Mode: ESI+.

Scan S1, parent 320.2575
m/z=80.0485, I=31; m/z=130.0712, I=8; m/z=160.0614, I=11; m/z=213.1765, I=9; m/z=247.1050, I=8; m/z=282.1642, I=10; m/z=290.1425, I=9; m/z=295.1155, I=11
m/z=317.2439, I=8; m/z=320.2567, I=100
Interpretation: Best ion formula, uncertain: C20H34NO2+. Observed at 3.3 min.

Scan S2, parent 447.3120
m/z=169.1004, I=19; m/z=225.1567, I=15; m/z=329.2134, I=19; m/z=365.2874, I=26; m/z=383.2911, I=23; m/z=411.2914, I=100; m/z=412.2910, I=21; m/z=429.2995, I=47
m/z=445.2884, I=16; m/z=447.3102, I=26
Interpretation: C27H43O5+; most likely C27H42O5 as [M+H]+. No structure assigned. Observed at 3.5 min.

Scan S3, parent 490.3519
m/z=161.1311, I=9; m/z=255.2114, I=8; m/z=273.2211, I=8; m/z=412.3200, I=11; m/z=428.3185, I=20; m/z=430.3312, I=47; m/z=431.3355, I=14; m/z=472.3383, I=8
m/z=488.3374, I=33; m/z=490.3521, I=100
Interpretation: C29H48NO5+; most likely C29H47NO5 as [M+H]+. No structure assigned. Confidence 0.84. Observed at 3.4 min.
Structure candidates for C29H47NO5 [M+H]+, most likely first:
  CC(=O)OC1CC(CO)CNC12OC1CC3C4CCC5CC(O)CCC5(C)C4CCC3(C)C1C2C (in silico) (0.10)
  CC(=O)OC1CCC2(C)C(CCC3C2CCC2(C)C3CC3OC4(NCC(CO)CC4O)C(C)C32)C1 (in silico) (0.03)
  not listed (0.87)
Peak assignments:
  161.1311: C12H17+
  273.2211: C19H29O+
  412.3200: C27H42NO2+ (loss of C2H6O3)
  430.3312: C27H44NO3+ (loss of C2H4O2)
  472.3383: C29H46NO4+ (loss of H2O)
  490.3521: precursor

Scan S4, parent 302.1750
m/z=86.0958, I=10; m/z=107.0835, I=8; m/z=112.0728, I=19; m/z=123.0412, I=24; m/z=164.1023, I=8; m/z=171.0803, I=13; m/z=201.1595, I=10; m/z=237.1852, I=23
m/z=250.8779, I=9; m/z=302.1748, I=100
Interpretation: Best ion formula, uncertain: C18H24NO3+. Observed at 3.3 min.

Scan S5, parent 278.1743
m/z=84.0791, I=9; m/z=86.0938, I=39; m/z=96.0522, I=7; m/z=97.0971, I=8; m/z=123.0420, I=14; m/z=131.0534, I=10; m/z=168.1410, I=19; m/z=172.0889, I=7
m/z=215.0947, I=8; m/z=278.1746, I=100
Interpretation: The ion is C16H24NO3+. A better scan would help confirm this. Observed at 3.0 min.

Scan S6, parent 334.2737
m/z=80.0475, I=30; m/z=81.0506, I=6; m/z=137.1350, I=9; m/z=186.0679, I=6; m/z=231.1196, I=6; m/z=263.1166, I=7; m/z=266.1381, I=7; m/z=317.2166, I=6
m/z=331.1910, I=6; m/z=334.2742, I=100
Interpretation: Best ion formula, uncertain: C21H36NO2+. Observed at 3.6 min.

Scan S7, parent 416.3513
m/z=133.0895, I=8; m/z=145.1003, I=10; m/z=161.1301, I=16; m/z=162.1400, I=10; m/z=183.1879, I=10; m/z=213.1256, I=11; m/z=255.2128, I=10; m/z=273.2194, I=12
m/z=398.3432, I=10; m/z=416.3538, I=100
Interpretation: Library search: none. No confident formula. Small ions: 145.1003 C11H13+. Observed at 3.4 min.

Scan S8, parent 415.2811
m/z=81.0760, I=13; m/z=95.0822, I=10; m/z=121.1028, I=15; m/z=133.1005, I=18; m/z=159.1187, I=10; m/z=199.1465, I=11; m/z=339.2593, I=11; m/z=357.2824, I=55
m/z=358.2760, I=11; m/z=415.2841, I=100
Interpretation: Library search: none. No confident formula. Small ions: 133.1005 C10H13+. Observed at 3.8 min.

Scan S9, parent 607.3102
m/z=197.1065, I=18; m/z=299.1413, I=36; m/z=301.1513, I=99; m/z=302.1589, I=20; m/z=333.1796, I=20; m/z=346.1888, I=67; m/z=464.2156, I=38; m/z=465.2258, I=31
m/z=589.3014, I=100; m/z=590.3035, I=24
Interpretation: Best ion formula, uncertain: C33H43N4O7+. A better scan would help confirm this. Confidence 0.85. Observed at 3.1 min.
Peak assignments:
  197.1065: C13H13N2+
  299.1413: C22H19O+
  301.1513: C17H21N2O3+
  302.1589: C14H24NO6+
  333.1796: C18H25N2O4+
  346.1888: C22H24N3O+
  464.2156: C26H30N3O5+
  465.2258: C28H33O6+
  589.3014: C33H41N4O6+ (loss of H2O)

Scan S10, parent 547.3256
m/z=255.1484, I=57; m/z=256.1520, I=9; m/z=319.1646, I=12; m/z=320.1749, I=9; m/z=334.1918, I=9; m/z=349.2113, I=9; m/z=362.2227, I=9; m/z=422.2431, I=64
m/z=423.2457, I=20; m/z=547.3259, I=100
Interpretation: C32H43N4O4+; most likely C32H42N4O4 as [M+H]+. No structure assigned. A better scan would help confirm this. Confidence 0.75. Observed at 3.5 min.
Peak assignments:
  255.1484: C16H19N2O+
  319.1646: C17H23N2O4+
  334.1918: C23H26O2+•
  349.2113: C19H29N2O4+
  547.3259: precursor

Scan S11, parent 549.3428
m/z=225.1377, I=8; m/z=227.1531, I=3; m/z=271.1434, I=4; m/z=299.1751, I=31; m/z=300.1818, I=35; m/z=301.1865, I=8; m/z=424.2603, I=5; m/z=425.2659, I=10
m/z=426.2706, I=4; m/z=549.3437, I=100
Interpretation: C32H45N4O4+; most likely C32H44N4O4 as [M+H]+. No structure assigned. A better scan would help confirm this. Confidence 0.89. Observed at 3.1 min.
Peak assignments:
  225.1377: C15H17N2+
  227.1531: C15H19N2+
  271.1434: C16H19N2O2+
  299.1751: C18H23N2O2+
  300.1818: C18H24N2O2+•
  424.2603: C30H34NO+
  425.2659: C27H37O4+

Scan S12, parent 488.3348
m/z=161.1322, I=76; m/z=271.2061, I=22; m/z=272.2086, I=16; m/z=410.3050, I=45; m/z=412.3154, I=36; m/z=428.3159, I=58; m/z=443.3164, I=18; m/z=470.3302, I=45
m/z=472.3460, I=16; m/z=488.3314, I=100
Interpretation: Best ion formula, uncertain: C29H46NO5+. Observed at 3.2 min.

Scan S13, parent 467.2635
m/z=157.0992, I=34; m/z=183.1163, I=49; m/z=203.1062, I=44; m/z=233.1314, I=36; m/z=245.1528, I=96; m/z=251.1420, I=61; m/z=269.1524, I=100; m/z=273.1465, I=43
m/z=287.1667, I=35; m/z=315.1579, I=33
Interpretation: C25H39O8+; most likely C25H38O8 as [M+H]+. No structure assigned. Confidence 0.93. Observed at 3.2 min.
Peak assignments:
  157.0992: C12H13+
  183.1163: C14H15+
  203.1062: C13H15O2+
  233.1314: C18H17+
  245.1528: C16H21O2+
  251.1420: C18H19O+
  273.1465: C17H21O3+

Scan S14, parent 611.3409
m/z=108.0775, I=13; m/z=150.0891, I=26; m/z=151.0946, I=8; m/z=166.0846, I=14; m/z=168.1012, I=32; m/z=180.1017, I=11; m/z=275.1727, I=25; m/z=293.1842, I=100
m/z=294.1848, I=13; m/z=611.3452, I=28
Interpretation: C33H47N4O7+; most likely C33H46N4O7 as [M+H]+. No structure assigned. A better scan would help confirm this. Confidence 0.76. Observed at 3.2 min.
Peak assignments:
  150.0891: C7H10N4+•
  166.0846: C9H12NO2+
  168.1012: C9H14NO2+
  180.1017: C10H14NO2+
  275.1727: C16H23N2O2+
  293.1842: C16H25N2O3+
  611.3452: precursor

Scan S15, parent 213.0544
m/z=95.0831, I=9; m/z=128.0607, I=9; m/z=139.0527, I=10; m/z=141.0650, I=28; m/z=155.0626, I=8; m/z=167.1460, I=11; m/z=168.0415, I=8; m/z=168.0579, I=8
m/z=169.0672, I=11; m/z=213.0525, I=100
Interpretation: The ion is C13H9O3+. Observed at 3.2 min.

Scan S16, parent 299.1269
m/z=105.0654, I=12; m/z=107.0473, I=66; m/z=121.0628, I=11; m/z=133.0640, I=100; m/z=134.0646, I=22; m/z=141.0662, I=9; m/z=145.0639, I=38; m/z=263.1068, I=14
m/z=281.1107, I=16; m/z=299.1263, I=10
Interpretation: [M+H]+ of C18H18O4; a weak lead is Enterolactone, O=C1OCC(Cc2cccc(O)c2)C1Cc1cccc(O)c1 or something close to it. Observed at 3.1 min.

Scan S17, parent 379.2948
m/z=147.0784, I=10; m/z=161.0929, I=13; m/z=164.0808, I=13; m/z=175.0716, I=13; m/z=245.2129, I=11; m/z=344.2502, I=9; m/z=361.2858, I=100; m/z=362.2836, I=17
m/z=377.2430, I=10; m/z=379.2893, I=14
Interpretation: Best ion formula, uncertain: C22H39N2O3+. Observed at 3.2 min.

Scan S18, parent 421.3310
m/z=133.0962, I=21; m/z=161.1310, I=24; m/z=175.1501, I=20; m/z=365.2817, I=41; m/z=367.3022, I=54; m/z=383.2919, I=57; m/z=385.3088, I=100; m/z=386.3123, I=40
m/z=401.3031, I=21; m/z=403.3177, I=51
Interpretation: The ion is C26H45O4+. Observed at 3.8 min.

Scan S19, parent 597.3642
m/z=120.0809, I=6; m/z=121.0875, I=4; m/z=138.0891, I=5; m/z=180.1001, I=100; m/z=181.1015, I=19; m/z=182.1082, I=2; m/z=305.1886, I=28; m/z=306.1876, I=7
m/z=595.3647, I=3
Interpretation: Tentatively Stercobilinogen, CCC1C(=O)NC(Cc2[nH]c(Cc3[nH]c(CC4NC(=O)C(C)C4CC)c(C)c3CCC(=O)O)c(CCC(=O)O)c2C)C1C (C33H48N4O6, [M+H]+). Confidence 0.69. Observed at 3.6 min.
Structure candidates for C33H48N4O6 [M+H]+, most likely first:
  Stercobilinogen, CCC1C(=O)NC(Cc2[nH]c(Cc3[nH]c(CC4NC(=O)C(C)C4CC)c(C)c3CCC(=O)O)c(CCC(=O)O)c2C)C1C (0.69)
  not listed (0.31)
Peak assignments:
  120.0809: C8H10N+
  180.1001: C10H14NO2+
  305.1886: C22H25O+

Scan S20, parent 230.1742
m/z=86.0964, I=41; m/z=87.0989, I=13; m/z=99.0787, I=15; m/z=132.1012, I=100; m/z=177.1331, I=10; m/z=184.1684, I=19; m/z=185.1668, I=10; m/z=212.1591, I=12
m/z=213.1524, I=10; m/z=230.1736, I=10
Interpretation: C12H24NO3+; most likely C12H23NO3 as [M+H]+. No structure assigned. Confidence 0.85. Observed at 3.2 min.
Peak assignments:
  86.0964: C5H12N+
  132.1012: C6H14NO2+ (loss of C6H10O)
  184.1684: C11H22NO+ (loss of CH2O2)
  230.1736: precursor

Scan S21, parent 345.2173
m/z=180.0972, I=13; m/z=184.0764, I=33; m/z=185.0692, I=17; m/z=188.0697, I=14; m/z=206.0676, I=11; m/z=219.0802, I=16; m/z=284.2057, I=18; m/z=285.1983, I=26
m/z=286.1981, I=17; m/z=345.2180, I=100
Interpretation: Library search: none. No confident formula. Observed at 3.6 min.

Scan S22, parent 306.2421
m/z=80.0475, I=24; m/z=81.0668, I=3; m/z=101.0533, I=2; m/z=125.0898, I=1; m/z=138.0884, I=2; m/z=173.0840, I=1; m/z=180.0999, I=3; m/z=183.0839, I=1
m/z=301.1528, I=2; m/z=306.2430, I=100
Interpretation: The ion is C19H32NO2+. Observed at 3.1 min.

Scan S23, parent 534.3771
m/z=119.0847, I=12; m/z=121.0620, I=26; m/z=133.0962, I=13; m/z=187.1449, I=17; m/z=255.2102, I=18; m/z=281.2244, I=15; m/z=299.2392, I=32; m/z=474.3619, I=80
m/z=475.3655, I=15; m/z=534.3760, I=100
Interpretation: Best ion formula, uncertain: C31H52NO6+. A better scan would help confirm this. Observed at 3.1 min.

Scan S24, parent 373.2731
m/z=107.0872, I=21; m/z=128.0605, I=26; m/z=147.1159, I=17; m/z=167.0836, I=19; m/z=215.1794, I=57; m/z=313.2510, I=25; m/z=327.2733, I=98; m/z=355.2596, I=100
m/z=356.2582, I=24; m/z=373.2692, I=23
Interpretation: The ion is C24H37O3+. Some main peaks are unassigned, so the spectrum may be mixed. Observed at 3.7 min.

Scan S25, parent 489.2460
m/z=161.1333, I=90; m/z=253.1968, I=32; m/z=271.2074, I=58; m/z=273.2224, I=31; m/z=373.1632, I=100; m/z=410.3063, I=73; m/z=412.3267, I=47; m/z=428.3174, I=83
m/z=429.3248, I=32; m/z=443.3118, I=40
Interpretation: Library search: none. No confident formula. Observed at 3.2 min.

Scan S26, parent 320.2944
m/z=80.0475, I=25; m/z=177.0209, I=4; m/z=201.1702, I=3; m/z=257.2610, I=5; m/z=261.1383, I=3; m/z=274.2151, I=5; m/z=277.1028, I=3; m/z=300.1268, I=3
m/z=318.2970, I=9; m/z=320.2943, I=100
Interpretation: Best ion formula, uncertain: C21H38NO+. A better scan would help confirm this. Observed at 3.6 min.

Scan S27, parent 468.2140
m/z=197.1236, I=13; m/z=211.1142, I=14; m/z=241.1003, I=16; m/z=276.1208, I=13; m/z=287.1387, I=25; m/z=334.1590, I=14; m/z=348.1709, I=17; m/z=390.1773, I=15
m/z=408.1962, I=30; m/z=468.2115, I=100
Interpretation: Best ion formula, uncertain: C25H30N3O6+. A better scan would help confirm this. Confidence 0.75. Observed at 3.1 min.
Peak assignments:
  241.1003: C19H13+
  276.1208: C15H18NO4+
  287.1387: C16H19N2O3+
  348.1709: C23H24O3+•
  390.1773: C23H24N3O3+ (loss of C2H6O3)
  468.2115: precursor

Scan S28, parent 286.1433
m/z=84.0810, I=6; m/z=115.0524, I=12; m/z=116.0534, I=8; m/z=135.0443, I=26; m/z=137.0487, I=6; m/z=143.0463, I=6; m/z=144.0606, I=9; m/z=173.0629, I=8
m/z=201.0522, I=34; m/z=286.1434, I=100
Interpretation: Tentatively Piperine, O=C(C=CC=Cc1ccc2c(c1)OCO2)N1CCCCC1 (C17H19NO3, [M+H]+). Observed at 3.8 min.

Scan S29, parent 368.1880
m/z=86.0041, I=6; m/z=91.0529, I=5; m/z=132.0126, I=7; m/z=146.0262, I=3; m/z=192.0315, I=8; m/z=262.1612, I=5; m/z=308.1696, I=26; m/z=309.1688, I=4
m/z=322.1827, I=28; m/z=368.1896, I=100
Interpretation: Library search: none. No confident formula. Small ions: 91.0529 C7H7+. Observed at 3.3 min.

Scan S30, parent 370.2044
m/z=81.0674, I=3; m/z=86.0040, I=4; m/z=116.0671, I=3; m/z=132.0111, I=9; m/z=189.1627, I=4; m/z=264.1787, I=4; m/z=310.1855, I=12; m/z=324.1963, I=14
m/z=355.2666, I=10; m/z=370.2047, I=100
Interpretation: Best ion formula, uncertain: C19H32NO4S+. A better scan would help confirm this. Observed at 3.5 min.

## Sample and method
Species: Homo sapiens
MS platform: maXis
Study design: Fecal samples from a twin cohort were analysed by untargeted LC-MS to find non-invasive biomarkers of disease severity in non-alcoholic fatty liver disease. Healthy participants are compared with people with liver cirrhosis.
Sample: method: reverse phase C18, ESI positive, maXis II; clinical group: healthy; material: feces; extract: methanol-water (1:1)
Data set: twin study
Tags: fecal, NAFLD, twins
